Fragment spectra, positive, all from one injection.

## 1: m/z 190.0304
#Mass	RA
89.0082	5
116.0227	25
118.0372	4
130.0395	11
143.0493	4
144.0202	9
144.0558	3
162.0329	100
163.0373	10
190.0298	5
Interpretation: Reads as calcium adduct ion (CaC6H13NOCl+). It comes off at 2.3 min.

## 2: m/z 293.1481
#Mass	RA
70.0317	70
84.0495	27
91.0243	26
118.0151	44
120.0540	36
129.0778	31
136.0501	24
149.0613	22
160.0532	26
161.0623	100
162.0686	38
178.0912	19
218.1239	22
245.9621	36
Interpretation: Not annotated. It comes off at 2.4 min.

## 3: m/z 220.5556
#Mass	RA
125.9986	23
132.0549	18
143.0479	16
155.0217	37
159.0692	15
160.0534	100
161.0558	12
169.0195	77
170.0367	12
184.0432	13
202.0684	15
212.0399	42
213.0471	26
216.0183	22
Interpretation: Not annotated. It comes off at 2.5 min.

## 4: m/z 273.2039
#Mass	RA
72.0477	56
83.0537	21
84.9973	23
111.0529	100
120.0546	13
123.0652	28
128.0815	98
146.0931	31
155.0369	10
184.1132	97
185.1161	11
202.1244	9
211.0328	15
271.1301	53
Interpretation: Fragments with one fitting formula: 128.0815 C5H10N3O+. It comes off at 2.7 min.

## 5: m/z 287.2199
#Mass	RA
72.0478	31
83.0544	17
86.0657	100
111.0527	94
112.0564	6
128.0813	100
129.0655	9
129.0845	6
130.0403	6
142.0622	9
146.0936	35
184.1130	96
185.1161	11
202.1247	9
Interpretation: Fragments with one fitting formula: 128.0813 C5H10N3O+. It comes off at 3.0 min.

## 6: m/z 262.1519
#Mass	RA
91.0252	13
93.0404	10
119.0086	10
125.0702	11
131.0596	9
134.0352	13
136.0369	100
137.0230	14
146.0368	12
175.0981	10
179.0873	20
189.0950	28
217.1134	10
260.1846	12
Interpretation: Unassigned. It comes off at 3.0 min.

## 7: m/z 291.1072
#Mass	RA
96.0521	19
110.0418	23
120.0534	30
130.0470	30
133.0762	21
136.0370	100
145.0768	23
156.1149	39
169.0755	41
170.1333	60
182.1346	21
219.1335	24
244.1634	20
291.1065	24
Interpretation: Fragments with one fitting formula: 133.0762 C8H9N2+. It comes off at 3.1 min.

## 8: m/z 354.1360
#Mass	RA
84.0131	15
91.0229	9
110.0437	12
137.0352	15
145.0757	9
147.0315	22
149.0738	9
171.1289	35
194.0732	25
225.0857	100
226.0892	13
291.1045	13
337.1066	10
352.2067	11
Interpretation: Fragments with one fitting formula: 145.0757 C9H9N2+. It comes off at 3.2 min.

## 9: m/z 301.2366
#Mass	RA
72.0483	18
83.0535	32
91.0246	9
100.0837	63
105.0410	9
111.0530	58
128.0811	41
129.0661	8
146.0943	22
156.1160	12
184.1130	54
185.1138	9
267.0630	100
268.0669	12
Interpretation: No confident match or formula. It comes off at 3.2 min.

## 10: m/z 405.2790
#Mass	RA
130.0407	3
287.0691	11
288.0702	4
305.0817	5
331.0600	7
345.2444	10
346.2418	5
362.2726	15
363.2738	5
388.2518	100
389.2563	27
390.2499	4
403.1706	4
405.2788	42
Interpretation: Formula candidates: C20H41N2O4S+ (score 0.43, explains 42%). Mass differences fit NH3 to 388.2518, HNCO to 362.2726. It comes off at 3.3 min.

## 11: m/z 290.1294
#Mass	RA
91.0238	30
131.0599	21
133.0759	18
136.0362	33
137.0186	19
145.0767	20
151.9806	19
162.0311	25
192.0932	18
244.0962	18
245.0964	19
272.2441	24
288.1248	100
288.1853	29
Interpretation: Fragments with one fitting formula: 131.0599 C8H7N2+. It comes off at 3.3 min.

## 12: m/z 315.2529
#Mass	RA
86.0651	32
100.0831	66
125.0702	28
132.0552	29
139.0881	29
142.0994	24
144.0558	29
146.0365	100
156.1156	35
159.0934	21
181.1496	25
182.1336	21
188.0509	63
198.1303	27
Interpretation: Fragments with one fitting formula: 132.0552 C7H6N3+. It comes off at 3.4 min.

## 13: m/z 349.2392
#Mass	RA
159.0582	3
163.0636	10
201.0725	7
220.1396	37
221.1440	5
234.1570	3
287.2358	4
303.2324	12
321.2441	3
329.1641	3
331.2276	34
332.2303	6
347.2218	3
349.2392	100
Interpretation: Mass differences fit H2O to 331.2276, CH2O2 to 303.2324. It comes off at 3.5 min.

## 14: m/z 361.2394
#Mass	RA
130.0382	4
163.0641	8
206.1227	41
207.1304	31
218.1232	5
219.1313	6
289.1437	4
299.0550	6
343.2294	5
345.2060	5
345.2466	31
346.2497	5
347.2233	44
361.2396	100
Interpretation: Mass differences fit H2O to 343.2294. It comes off at 3.6 min.

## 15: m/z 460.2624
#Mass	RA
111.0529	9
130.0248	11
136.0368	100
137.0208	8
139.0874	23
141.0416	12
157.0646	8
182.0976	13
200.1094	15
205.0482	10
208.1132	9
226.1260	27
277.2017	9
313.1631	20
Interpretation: Fragments with one fitting formula: 139.0874 C7H11N2O+. It comes off at 3.6 min.

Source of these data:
Species: Agaricus subrutilescens
Acquired on: impact HD
Sample metadata: setting: wild collected, mushroom festival, rural; extract: methanol; material: mushroom fruiting body tissue
Study: Mount Pisgah Mushrooms 2019 Samples
Tags: Mushrooms, Mount Pisgah
